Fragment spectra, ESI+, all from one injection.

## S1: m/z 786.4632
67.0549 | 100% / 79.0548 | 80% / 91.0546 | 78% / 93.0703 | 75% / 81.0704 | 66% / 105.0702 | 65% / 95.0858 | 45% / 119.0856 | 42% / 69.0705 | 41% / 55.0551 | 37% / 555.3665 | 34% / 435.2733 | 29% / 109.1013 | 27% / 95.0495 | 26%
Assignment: By mass alone: 119.0856 C9H11+, 109.1013 C8H13+, 105.0702 C8H9+, 95.0858 C7H11+, 95.0495 C6H7O+, 93.0703 C7H9+, 91.0546 C7H7+, 81.0704 C6H9+, 79.0548 C6H7+. No formula scored well. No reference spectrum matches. CE 27.5.

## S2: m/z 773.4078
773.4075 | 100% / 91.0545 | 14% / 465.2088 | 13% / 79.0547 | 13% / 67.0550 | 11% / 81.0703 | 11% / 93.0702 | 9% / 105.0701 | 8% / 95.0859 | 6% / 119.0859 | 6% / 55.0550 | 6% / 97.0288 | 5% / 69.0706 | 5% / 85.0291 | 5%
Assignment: Ion formula probably C40H62NaO13+. Estimated probability 0.57. CE 27.5.
Peaks: m/z 773.4075 C40H62NaO13+ (precursor); m/z 465.2088 C22H34NaO9+; m/z 119.0859 C9H11+; m/z 105.0701 C8H9+; m/z 97.0288 C5H5O2+; m/z 95.0859 C7H11+; m/z 93.0702 C7H9+; m/z 91.0545 C7H7+; m/z 85.0291 C4H5O2+; m/z 81.0703 C6H9+; m/z 79.0547 C6H7+; m/z 69.0706 C5H9+; m/z 67.0550 C5H7+; m/z 55.0550 C4H7+
Candidates for C40H62O13 [M+Na]+, with the chance of each: C=C1CC2CCC(O)C=CC(O)C3OC4CCC(CC(=O)CC5C(CC6OC(CCC1O2)CC(C)C6=C)OC(CC(O)CO)C5OC)OC4C(O)C3O (0.18); C=C1CC2CCC(=O)CC3OC4C(O)CC(CCC(O)CC(=O)CC5C(CC6OC(CCC1O2)CC(C)C6=C)OC(CC(O)CO)C5OC)OC4C3O (0.06); something else (0.76)

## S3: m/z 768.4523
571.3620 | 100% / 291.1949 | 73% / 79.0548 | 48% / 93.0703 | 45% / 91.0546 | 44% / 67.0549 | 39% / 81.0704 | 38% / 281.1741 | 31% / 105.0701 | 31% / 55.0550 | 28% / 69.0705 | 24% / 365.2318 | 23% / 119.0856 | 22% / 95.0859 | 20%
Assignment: Likely formula C40H62O13 ([M+NH4]+, ion C40H66NO13+). Estimated probability 0.77. CE 27.5.
Peaks: m/z 571.3620 C34H51O7+; m/z 365.2318 C21H33O5+; m/z 291.1949 C18H27O3+; m/z 281.1741 C16H25O4+; m/z 119.0856 C9H11+; m/z 105.0701 C8H9+; m/z 95.0859 C7H11+; m/z 93.0703 C7H9+; m/z 91.0546 C7H7+; m/z 81.0704 C6H9+; m/z 79.0548 C6H7+; m/z 69.0705 C5H9+; m/z 67.0549 C5H7+; m/z 55.0550 C4H7+

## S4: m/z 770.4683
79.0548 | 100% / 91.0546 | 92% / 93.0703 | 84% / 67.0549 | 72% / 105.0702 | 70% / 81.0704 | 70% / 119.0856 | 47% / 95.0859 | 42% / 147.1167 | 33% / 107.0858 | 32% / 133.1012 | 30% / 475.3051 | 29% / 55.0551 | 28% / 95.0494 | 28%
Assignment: By mass alone: 147.1167 C11H15+, 133.1012 C10H13+, 119.0856 C9H11+, 107.0858 C8H11+, 105.0702 C8H9+, 95.0859 C7H11+, 95.0494 C6H7O+, 93.0703 C7H9+, 91.0546 C7H7+, 81.0704 C6H9+, 79.0548 C6H7+. No formula scored well. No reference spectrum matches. CE 27.5.

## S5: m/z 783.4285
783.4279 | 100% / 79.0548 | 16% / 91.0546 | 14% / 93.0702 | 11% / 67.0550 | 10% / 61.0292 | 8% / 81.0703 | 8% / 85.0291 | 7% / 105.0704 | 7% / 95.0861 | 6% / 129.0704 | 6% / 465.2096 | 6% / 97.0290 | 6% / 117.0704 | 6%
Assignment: By mass alone: 129.0704 C10H9+, 117.0704 C9H9+, 105.0704 C8H9+, 97.0290 C5H5O2+, 95.0861 C7H11+, 93.0702 C7H9+, 91.0546 C7H7+, 81.0703 C6H9+. No formula scored well. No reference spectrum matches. CE 27.5.

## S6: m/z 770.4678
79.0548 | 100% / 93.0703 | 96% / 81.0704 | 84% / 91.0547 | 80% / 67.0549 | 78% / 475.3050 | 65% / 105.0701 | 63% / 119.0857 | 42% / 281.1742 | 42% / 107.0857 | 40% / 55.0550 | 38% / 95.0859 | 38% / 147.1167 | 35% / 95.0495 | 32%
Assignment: By mass alone: 147.1167 C11H15+, 119.0857 C9H11+, 107.0857 C8H11+, 105.0701 C8H9+, 95.0859 C7H11+, 95.0495 C6H7O+, 93.0703 C7H9+, 91.0547 C7H7+, 81.0704 C6H9+, 79.0548 C6H7+. No formula scored well. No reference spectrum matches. CE 27.5.

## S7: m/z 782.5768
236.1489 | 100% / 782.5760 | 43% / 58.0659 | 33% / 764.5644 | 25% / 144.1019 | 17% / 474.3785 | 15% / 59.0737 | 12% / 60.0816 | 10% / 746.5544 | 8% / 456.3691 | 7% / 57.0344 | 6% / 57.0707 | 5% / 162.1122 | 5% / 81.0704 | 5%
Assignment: By mass alone: 162.1122 C7H16NO3+, 144.1019 C7H14NO2+. No formula scored well. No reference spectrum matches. CE 27.5.

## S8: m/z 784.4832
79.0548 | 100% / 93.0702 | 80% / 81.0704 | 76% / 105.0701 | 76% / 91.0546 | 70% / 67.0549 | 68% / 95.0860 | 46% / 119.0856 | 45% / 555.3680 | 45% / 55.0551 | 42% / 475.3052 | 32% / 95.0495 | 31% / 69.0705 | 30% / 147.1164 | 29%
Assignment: Likely formula C41H66O13 ([M+NH4]+, ion C41H70NO13+). Estimated probability 0.78. CE 27.5.
Peaks: m/z 475.3052 C28H43O6+; m/z 147.1164 C11H15+; m/z 119.0856 C9H11+; m/z 105.0701 C8H9+; m/z 95.0860 C7H11+; m/z 95.0495 C6H7O+; m/z 93.0702 C7H9+; m/z 91.0546 C7H7+; m/z 81.0704 C6H9+; m/z 79.0548 C6H7+; m/z 69.0705 C5H9+; m/z 67.0549 C5H7+; m/z 55.0551 C4H7+

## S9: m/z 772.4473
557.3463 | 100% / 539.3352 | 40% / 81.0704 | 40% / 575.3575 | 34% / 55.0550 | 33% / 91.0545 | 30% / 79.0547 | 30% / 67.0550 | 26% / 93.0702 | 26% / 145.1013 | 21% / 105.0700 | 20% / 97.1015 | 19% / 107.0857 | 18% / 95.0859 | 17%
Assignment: By mass alone: 145.1013 C11H13+, 107.0857 C8H11+, 105.0700 C8H9+, 97.1015 C7H13+, 95.0859 C7H11+, 93.0702 C7H9+, 91.0545 C7H7+, 81.0704 C6H9+, 79.0547 C6H7+. No formula scored well. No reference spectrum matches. CE 27.5.

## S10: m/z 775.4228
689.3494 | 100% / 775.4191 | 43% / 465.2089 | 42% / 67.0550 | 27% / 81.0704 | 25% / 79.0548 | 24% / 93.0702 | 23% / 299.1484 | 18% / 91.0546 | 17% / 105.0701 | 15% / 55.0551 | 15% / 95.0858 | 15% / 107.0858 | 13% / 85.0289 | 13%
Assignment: By mass alone: 107.0858 C8H11+, 105.0701 C8H9+, 95.0858 C7H11+, 93.0702 C7H9+, 91.0546 C7H7+, 85.0289 C4H5O2+, 81.0704 C6H9+, 79.0548 C6H7+. No formula scored well. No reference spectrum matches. CE 27.5.

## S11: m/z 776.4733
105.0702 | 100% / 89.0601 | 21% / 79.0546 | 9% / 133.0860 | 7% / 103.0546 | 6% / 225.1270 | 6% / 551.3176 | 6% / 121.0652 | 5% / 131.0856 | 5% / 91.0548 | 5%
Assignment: By mass alone: 133.0860 C6H13O3+, 131.0856 C10H11+, 121.0652 C8H9O+, 105.0702 C8H9+, 103.0546 C8H7+, 89.0601 C4H9O2+, 79.0546 C6H7+. No formula scored well. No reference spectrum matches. CE 27.5.

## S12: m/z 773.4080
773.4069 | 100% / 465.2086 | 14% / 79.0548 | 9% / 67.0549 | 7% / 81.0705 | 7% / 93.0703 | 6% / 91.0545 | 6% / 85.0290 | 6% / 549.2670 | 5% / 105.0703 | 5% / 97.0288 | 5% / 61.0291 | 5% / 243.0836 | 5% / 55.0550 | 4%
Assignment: Ion formula probably C40H62NaO13+. Estimated probability 0.57. CE 27.5.
Peaks: m/z 773.4069 C40H62NaO13+ (precursor); m/z 549.2670 C27H42NaO10+; m/z 465.2086 C22H34NaO9+; m/z 243.0836 C9H16NaO6+; m/z 105.0703 C8H9+; m/z 97.0288 C5H5O2+; m/z 93.0703 C7H9+; m/z 91.0545 C7H7+; m/z 85.0290 C4H5O2+; m/z 81.0705 C6H9+; m/z 79.0548 C6H7+; m/z 67.0549 C5H7+; m/z 61.0291 C2H5O2+; m/z 55.0550 C4H7+
Candidates for C40H62O13 [M+Na]+, with the chance of each: C=C1CC2CCC(O)C=CC(O)C3OC4CCC(CC(=O)CC5C(CC6OC(CCC1O2)CC(C)C6=C)OC(CC(O)CO)C5OC)OC4C(O)C3O (0.18); C=C1CC2CCC(=O)CC3OC4C(O)CC(CCC(O)CC(=O)CC5C(CC6OC(CCC1O2)CC(C)C6=C)OC(CC(O)CO)C5OC)OC4C3O (0.06); something else (0.76)

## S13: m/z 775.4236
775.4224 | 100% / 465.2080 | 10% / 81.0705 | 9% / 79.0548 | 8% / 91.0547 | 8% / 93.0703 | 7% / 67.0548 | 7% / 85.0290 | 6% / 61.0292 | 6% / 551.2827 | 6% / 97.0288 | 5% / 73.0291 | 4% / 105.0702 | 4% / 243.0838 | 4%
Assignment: By mass alone: 105.0702 C8H9+, 97.0288 C5H5O2+, 93.0703 C7H9+, 91.0547 C7H7+, 85.0290 C4H5O2+, 81.0705 C6H9+, 79.0548 C6H7+, 67.0548 C5H7+. No formula scored well. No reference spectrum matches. CE 27.5.

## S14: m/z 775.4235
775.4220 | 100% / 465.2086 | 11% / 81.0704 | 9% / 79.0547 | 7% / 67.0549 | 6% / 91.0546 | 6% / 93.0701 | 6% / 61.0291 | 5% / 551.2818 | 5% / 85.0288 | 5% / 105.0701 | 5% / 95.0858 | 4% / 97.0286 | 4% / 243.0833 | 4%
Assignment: By mass alone: 105.0701 C8H9+, 97.0286 C5H5O2+, 95.0858 C7H11+, 93.0701 C7H9+, 91.0546 C7H7+, 85.0288 C4H5O2+, 81.0704 C6H9+, 79.0547 C6H7+. No formula scored well. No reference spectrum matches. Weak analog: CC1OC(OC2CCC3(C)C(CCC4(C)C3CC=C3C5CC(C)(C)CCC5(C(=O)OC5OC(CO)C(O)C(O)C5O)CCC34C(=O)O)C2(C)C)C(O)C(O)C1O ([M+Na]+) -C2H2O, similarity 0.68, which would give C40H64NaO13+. CE 27.5.

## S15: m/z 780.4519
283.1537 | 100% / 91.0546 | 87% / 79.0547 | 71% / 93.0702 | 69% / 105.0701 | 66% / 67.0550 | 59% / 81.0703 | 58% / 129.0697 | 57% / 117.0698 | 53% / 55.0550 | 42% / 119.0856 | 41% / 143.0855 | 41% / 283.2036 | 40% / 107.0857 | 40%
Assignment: By mass alone: 143.0855 C11H11+, 129.0697 C10H9+, 119.0856 C9H11+, 117.0698 C9H9+, 107.0857 C8H11+, 105.0701 C8H9+, 93.0702 C7H9+, 91.0546 C7H7+, 81.0703 C6H9+, 79.0547 C6H7+. No formula scored well. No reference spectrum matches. CE 27.5.

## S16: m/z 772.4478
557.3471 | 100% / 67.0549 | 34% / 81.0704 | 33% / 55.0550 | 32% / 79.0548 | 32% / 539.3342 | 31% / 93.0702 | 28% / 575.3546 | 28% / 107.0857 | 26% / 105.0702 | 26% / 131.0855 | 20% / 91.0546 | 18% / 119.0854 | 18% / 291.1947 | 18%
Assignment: By mass alone: 131.0855 C10H11+, 119.0854 C9H11+, 107.0857 C8H11+, 105.0702 C8H9+, 93.0702 C7H9+, 91.0546 C7H7+, 81.0704 C6H9+, 79.0548 C6H7+. No formula scored well. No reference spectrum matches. CE 27.5.

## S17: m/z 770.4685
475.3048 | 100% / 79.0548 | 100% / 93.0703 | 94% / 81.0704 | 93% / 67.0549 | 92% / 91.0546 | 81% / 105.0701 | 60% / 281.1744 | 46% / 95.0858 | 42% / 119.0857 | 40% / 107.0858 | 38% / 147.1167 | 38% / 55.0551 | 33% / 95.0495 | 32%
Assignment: By mass alone: 147.1167 C11H15+, 119.0857 C9H11+, 107.0858 C8H11+, 105.0701 C8H9+, 95.0858 C7H11+, 95.0495 C6H7O+, 93.0703 C7H9+, 91.0546 C7H7+, 81.0704 C6H9+, 79.0548 C6H7+. No formula scored well. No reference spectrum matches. CE 27.5.

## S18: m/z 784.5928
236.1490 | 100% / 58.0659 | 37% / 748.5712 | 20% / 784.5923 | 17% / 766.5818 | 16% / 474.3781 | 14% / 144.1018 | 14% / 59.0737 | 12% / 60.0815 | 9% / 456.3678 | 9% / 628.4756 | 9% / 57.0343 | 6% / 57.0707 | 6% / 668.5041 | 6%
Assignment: Losses from the precursor: H2O to 766.5818, 2 H2O to 748.5712. By mass alone: 144.1018 C7H14NO2+. No formula scored well. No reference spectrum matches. CE 27.5.

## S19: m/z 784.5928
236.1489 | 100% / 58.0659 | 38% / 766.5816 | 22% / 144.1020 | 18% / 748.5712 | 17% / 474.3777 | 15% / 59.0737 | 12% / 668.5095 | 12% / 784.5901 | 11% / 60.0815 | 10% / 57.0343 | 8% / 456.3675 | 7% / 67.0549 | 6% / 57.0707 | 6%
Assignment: Losses from the precursor: H2O to 766.5816, 2 H2O to 748.5712. By mass alone: 144.1020 C7H14NO2+. No formula scored well. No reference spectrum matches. CE 27.5.

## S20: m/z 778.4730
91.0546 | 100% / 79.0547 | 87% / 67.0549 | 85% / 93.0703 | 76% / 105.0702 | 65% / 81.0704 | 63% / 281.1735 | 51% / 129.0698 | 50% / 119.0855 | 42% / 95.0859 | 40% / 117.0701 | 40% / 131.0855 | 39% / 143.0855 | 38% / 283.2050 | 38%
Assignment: By mass alone: 143.0855 C11H11+, 131.0855 C10H11+, 129.0698 C10H9+, 119.0855 C9H11+, 117.0701 C9H9+, 105.0702 C8H9+, 95.0859 C7H11+, 93.0703 C7H9+, 91.0546 C7H7+, 81.0704 C6H9+, 79.0547 C6H7+. No formula scored well. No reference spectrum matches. CE 27.5.

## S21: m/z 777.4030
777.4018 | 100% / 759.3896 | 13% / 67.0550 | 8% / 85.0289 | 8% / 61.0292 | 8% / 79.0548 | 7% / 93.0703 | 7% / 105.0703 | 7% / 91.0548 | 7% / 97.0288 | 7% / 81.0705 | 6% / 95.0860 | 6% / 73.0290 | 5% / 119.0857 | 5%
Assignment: By mass alone: 119.0857 C9H11+, 105.0703 C8H9+, 97.0288 C5H5O2+, 95.0860 C7H11+, 93.0703 C7H9+, 91.0548 C7H7+, 85.0289 C4H5O2+, 81.0705 C6H9+, 79.0548 C6H7+. No formula scored well. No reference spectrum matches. CE 27.5.

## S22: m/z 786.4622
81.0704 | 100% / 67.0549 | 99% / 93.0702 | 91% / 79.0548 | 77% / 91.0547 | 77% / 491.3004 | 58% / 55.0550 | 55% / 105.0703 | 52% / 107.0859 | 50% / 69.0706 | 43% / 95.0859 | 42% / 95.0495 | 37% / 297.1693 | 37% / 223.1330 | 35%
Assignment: By mass alone: 107.0859 C8H11+, 105.0703 C8H9+, 95.0859 C7H11+, 95.0495 C6H7O+, 93.0702 C7H9+, 91.0547 C7H7+, 81.0704 C6H9+, 79.0548 C6H7+. No formula scored well. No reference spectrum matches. CE 27.5.

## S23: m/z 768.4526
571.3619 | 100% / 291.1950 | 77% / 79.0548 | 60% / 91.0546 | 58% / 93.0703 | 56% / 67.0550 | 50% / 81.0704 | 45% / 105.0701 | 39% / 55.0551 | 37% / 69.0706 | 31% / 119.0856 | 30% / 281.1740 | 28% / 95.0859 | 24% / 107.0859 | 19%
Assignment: Likely formula C40H62O13 ([M+NH4]+, ion C40H66NO13+). Estimated probability 0.77. CE 27.5.
Peaks: m/z 571.3619 C34H51O7+; m/z 291.1950 C18H27O3+; m/z 281.1740 C16H25O4+; m/z 119.0856 C9H11+; m/z 107.0859 C8H11+; m/z 105.0701 C8H9+; m/z 95.0859 C7H11+; m/z 93.0703 C7H9+; m/z 91.0546 C7H7+; m/z 81.0704 C6H9+; m/z 79.0548 C6H7+; m/z 69.0706 C5H9+; m/z 67.0550 C5H7+; m/z 55.0551 C4H7+

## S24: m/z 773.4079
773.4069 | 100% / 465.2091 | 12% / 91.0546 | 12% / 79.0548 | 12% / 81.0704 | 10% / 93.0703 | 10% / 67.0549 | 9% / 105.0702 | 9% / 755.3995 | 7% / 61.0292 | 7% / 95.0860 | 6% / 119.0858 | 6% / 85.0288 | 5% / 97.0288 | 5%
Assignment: Ion formula probably C40H62NaO13+. Estimated probability 0.57. CE 27.5.
Peaks: m/z 773.4069 C40H62NaO13+ (precursor); m/z 755.3995 C40H60NaO12+; m/z 465.2091 C22H34NaO9+; m/z 119.0858 C9H11+; m/z 105.0702 C8H9+; m/z 97.0288 C5H5O2+; m/z 95.0860 C7H11+; m/z 93.0703 C7H9+; m/z 91.0546 C7H7+; m/z 85.0288 C4H5O2+; m/z 81.0704 C6H9+; m/z 79.0548 C6H7+; m/z 67.0549 C5H7+; m/z 61.0292 C2H5O2+
Candidates for C40H62O13 [M+Na]+, with the chance of each: C=C1CC2CCC(O)C=CC(O)C3OC4CCC(CC(=O)CC5C(CC6OC(CCC1O2)CC(C)C6=C)OC(CC(O)CO)C5OC)OC4C(O)C3O (0.18); C=C1CC2CCC(=O)CC3OC4C(O)CC(CCC(O)CC(=O)CC5C(CC6OC(CCC1O2)CC(C)C6=C)OC(CC(O)CO)C5OC)OC4C3O (0.06); something else (0.76)

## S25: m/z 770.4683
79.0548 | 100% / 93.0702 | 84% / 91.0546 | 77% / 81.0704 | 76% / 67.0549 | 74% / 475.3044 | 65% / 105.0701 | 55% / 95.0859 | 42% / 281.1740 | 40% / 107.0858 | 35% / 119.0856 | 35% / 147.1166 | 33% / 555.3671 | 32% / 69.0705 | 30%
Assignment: By mass alone: 147.1166 C11H15+, 119.0856 C9H11+, 107.0858 C8H11+, 105.0701 C8H9+, 95.0859 C7H11+, 93.0702 C7H9+, 91.0546 C7H7+, 81.0704 C6H9+, 79.0548 C6H7+. No formula scored well. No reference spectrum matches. CE 27.5.

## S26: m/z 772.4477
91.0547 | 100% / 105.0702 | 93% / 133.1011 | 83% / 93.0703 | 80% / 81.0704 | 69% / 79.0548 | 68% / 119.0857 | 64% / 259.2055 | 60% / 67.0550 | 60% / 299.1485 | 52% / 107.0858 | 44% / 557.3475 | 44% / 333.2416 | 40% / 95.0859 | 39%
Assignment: Likely formula C39H62O14 ([M+NH4]+, ion C39H66NO14+). Estimated probability 0.77. CE 27.5.
Peaks: m/z 333.2416 C21H33O3+; m/z 299.1485 C15H23O6+; m/z 259.2055 C18H27O+; m/z 133.1011 C10H13+; m/z 119.0857 C9H11+; m/z 107.0858 C8H11+; m/z 105.0702 C8H9+; m/z 95.0859 C7H11+; m/z 93.0703 C7H9+; m/z 91.0547 C7H7+; m/z 81.0704 C6H9+; m/z 79.0548 C6H7+; m/z 67.0550 C5H7+

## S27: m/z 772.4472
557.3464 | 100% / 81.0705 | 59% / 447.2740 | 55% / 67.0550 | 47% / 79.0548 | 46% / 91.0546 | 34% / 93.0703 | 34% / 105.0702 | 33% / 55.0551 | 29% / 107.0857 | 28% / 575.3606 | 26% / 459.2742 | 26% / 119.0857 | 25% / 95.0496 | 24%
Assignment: By mass alone: 119.0857 C9H11+, 107.0857 C8H11+, 105.0702 C8H9+, 95.0496 C6H7O+, 93.0703 C7H9+, 91.0546 C7H7+, 79.0548 C6H7+. No formula scored well. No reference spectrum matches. CE 27.5.

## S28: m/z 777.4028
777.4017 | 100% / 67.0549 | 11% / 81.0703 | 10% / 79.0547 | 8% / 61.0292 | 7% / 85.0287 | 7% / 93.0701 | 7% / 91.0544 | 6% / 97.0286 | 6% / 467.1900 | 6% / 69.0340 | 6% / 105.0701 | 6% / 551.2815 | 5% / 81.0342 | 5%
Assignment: By mass alone: 105.0701 C8H9+, 97.0286 C5H5O2+, 93.0701 C7H9+, 91.0544 C7H7+, 85.0287 C4H5O2+, 81.0703 C6H9+, 79.0547 C6H7+, 69.0340 C4H5O+. No formula scored well. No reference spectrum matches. CE 27.5.

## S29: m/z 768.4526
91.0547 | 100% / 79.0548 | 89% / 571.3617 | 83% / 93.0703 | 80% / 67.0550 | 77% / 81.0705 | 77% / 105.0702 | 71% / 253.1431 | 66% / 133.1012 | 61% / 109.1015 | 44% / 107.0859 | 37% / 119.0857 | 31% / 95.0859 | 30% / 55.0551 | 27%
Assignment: Likely formula C40H62O13 ([M+NH4]+, ion C40H66NO13+). Estimated probability 0.76. CE 27.5.
Peaks: m/z 571.3617 C34H51O7+; m/z 253.1431 C14H21O4+; m/z 133.1012 C10H13+; m/z 119.0857 C9H11+; m/z 109.1015 C8H13+; m/z 107.0859 C8H11+; m/z 105.0702 C8H9+; m/z 95.0859 C7H11+; m/z 93.0703 C7H9+; m/z 91.0547 C7H7+; m/z 81.0705 C6H9+; m/z 79.0548 C6H7+; m/z 67.0550 C5H7+; m/z 55.0551 C4H7+

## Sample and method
Study organism: Alsophila spinulosa
Acquired on: Q Exactive
Dataset: Reference metabolome of Alsophila spinulosa, several tissues, redundant spectra removed
